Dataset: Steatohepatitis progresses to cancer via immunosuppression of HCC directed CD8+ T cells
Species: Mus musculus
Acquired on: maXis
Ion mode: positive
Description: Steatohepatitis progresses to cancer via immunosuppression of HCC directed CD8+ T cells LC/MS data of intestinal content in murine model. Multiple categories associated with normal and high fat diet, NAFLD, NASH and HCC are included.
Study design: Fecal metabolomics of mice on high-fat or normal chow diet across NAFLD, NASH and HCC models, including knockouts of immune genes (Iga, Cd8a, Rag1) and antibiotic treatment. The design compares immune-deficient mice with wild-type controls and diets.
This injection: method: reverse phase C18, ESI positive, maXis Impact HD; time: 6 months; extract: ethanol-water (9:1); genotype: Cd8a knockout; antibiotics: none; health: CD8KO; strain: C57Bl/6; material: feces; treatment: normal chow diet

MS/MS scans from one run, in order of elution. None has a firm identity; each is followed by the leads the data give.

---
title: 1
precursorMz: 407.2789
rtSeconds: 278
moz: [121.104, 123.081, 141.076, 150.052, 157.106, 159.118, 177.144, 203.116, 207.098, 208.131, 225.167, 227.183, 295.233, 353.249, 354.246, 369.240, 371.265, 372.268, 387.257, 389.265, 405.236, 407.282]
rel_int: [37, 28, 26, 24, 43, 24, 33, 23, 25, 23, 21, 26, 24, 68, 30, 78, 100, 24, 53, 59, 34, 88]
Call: Fragment formulas: 353.249 C24H33O2+, 123.081 C8H11O+. Ion formula C24H39O5+; adduct and structure open. Much of the strong signal is not assigned to this ion.

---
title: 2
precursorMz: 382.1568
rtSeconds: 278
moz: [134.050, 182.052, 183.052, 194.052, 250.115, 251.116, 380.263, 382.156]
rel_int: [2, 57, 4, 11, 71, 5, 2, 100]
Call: [M+H]+ of C16H23N5O4S, probably CSc1nc(NCC=C(C)C)c2ncn(C3OC(CO)C(O)C3O)c2n1. Class: Purine nucleosides.
Chance of each structure for C16H23N5O4S [M+H]+: 75% CSc1nc(NCC=C(C)C)c2ncn(C3OC(CO)C(O)C3O)c2n1; 25% other

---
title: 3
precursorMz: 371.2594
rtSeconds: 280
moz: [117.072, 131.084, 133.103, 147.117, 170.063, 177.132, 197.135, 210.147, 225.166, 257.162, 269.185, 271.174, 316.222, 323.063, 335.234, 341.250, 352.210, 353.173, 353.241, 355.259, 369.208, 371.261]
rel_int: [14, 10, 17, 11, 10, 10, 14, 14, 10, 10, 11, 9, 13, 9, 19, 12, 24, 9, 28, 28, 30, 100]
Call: Ion formula C24H35O3+; adduct and structure open. This scan alone may not settle the call.

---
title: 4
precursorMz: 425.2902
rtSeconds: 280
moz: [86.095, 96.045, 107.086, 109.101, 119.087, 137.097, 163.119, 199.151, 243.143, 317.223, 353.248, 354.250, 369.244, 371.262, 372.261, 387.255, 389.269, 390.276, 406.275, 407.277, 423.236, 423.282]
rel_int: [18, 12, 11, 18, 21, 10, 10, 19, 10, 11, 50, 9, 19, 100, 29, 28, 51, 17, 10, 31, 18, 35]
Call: Neutral losses: 2 H2O to 389.269, 3 H2O to 371.262. Fragments with one fitting formula: 119.087 C9H11+, 107.086 C8H11+, 86.095 C5H12N+. Possible markers: 86.095 (leucine or isoleucine immonium).

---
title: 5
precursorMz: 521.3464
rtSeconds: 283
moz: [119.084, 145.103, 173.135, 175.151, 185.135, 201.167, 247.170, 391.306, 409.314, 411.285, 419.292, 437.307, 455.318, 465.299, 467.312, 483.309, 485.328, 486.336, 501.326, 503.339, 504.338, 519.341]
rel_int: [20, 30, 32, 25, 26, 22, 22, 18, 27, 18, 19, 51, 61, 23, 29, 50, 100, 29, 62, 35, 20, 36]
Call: Main product ions: 503.339 C30H47O6+, 485.328 C30H45O5+, 455.318 C29H43O4+, 437.307 C29H41O3+, 173.135 C13H17+, 145.103 C11H13+. Ion formula probably C30H49O7+.

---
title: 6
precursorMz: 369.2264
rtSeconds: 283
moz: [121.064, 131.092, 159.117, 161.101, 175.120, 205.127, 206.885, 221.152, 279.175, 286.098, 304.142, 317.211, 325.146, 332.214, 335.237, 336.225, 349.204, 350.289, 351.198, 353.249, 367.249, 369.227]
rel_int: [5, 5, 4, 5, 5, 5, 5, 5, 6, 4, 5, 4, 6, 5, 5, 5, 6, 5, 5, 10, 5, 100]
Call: Ion formula C18H34NaO6+; adduct and structure open. This ion alone may not settle the call.

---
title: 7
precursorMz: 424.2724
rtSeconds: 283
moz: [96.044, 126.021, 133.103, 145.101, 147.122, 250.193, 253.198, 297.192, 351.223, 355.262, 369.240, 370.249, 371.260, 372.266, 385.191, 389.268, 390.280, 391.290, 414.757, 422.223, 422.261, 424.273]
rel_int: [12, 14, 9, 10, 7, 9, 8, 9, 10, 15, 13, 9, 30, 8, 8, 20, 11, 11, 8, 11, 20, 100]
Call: Ion formula probably C21H39NNaO6+. This ion alone may not settle the call.

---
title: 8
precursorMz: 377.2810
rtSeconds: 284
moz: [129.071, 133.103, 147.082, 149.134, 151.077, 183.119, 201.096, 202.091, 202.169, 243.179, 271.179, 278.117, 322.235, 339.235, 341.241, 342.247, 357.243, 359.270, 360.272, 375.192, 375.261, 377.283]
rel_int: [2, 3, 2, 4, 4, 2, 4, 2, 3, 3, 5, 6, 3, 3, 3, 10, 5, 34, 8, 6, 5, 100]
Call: Main product ions: 359.270 C22H35N2O2+, 342.247 C22H32NO2+. Ion formula probably C22H37N2O3+.

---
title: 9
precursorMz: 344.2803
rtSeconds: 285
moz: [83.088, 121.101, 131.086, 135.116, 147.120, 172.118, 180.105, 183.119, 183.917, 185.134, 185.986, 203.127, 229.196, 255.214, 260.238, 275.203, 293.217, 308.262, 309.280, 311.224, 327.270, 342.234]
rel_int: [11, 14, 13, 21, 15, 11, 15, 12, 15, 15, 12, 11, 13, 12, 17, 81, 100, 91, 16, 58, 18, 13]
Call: Ion formula C19H38NO4+; adduct and structure open. This scan alone may not settle the call. Much of the strong signal is not assigned to this ion.

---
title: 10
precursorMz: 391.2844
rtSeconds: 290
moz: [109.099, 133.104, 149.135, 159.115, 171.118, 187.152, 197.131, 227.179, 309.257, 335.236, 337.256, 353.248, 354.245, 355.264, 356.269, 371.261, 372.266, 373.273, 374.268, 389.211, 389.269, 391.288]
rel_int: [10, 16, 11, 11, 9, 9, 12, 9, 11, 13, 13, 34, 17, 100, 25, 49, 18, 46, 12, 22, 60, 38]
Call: Peaks explained: 373.273 C24H37O3+, 355.264 C24H35O2+, 337.256 C24H33O+. Ion formula C24H39O4+; adduct and structure open.

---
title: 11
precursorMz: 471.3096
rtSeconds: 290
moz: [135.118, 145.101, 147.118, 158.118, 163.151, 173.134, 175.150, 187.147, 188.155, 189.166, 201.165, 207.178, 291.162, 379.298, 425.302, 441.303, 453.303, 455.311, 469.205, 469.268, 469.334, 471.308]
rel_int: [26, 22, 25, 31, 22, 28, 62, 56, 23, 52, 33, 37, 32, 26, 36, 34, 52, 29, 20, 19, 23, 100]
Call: Neutral losses: H2O to 453.303, CH2O to 441.303. Fragments with one fitting formula: 163.151 C12H19+, 147.118 C11H15+, 135.118 C10H15+.

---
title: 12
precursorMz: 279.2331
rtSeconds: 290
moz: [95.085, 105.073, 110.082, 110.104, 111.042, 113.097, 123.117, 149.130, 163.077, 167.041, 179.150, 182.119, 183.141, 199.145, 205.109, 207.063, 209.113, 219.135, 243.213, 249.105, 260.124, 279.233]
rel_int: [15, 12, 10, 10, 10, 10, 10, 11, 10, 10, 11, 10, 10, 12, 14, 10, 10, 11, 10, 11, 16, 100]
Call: Peaks explained: 243.213 C18H27+, 183.141 C11H19O2+, 123.117 C9H15+, 113.097 C7H13O+, 95.085 C7H11+. Ion formula probably C18H31O2+.

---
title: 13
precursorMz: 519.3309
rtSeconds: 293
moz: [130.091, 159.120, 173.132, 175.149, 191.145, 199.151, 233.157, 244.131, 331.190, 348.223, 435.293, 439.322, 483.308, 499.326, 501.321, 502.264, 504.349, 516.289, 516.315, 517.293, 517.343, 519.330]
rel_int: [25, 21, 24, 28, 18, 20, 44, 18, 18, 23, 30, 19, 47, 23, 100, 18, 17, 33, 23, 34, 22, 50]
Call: Ion formula C30H47O7+; adduct and structure open. This scan alone may not settle the call.

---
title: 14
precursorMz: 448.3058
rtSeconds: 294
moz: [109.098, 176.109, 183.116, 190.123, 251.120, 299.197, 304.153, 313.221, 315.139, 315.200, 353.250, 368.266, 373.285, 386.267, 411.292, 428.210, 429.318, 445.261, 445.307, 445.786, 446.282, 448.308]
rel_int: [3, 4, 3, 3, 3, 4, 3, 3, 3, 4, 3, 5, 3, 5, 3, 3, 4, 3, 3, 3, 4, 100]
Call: Ion formula probably C26H42NO5+. This scan alone may not settle the call.

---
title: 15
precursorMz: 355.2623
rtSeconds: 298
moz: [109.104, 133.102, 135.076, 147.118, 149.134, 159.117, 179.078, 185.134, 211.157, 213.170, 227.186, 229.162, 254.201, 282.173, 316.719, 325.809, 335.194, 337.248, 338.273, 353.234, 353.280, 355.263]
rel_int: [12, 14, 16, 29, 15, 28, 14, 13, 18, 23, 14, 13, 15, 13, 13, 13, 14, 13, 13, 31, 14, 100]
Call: Ion formula C24H35O2+; adduct and structure open. This scan alone may not settle the call.

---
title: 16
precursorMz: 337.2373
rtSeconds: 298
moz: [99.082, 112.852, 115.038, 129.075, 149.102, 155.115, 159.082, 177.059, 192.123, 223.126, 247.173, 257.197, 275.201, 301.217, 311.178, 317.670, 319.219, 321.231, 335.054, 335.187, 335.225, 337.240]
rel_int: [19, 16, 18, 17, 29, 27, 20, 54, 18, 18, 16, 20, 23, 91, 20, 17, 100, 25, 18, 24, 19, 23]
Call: Ion formula C20H33O4+; adduct and structure open. This scan alone may not settle the call. Much of the strong signal is not assigned to this ion.

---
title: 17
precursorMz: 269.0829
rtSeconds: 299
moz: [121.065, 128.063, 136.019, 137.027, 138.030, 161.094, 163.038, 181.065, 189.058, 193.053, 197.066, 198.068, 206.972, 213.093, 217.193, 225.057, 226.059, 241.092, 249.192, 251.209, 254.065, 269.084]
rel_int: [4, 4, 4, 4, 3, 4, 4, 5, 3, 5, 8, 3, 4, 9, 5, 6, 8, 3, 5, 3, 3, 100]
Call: Fragment formulas: 225.057 C14H9O3+, 213.093 C14H13O2+, 181.065 C13H9O+, 121.065 C8H9O+. Likely Formononetin, COc1ccc(-c2coc3cc(O)ccc3c2=O)cc1 or a close isomer (C16H12O4, [M+H]+).

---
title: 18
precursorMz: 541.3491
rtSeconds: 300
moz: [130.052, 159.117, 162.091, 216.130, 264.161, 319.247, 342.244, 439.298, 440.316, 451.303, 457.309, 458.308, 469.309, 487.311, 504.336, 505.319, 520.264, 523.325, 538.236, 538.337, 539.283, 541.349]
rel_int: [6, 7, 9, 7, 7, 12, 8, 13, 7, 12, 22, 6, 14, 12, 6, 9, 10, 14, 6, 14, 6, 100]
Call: Ion formula probably C31H50NaO6+. This scan alone may not settle the call.

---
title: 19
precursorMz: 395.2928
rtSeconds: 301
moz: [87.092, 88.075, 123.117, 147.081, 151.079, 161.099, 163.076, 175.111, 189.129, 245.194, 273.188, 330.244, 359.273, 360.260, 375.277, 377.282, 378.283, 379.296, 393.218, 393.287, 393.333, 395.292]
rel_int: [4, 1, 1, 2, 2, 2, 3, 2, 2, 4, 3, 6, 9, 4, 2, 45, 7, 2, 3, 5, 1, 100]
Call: Ion formula probably C22H39N2O4+. This scan alone may not settle the call.

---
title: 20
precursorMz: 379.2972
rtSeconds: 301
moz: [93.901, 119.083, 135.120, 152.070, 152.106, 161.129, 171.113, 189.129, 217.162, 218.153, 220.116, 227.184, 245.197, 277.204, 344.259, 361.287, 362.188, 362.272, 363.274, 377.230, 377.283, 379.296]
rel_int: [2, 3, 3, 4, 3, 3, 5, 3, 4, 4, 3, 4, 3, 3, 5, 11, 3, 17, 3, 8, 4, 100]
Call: Assigned ions: 362.272 C22H36NO3+, 361.287 C22H37N2O2+. Ion formula probably C22H39N2O3+.

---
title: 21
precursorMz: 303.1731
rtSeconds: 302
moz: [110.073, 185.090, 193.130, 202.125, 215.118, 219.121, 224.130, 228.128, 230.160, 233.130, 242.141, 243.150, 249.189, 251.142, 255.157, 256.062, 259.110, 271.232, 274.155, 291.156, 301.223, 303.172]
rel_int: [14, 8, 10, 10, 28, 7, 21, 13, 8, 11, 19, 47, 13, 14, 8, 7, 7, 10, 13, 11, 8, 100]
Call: Ion C17H23N2O3+, likely [M+H]+ of C17H22N2O3; structure open. This scan alone may not settle the call.
Chance of each structure for C17H22N2O3 [M+H]+: 11% CCC1=C(CC)C(=Cc2[nH]cc(CCC(=O)O)c2C)NC1=O; 9% CCC1=C(C)C(=O)NC1=Cc1[nH]c(C)c(CCC(=O)O)c1C; 6% CCC1=C(C)C(=O)NC1=Cc1cc(C)c(CCCC(=O)O)[nH]1; 3% CCC1=C(C)C(=O)NC1=Cc1[nH]c(C)c(CC(=O)OC)c1C; 71% other

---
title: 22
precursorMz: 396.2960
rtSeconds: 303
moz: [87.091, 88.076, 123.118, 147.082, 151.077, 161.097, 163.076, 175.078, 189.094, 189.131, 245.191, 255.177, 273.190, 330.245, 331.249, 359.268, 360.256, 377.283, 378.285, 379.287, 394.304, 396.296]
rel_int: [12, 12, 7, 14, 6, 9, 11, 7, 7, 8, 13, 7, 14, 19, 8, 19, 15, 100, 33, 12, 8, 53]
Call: Ion formula probably C22H39N2O4+. The selected precursor is its M+1 isotope peak.
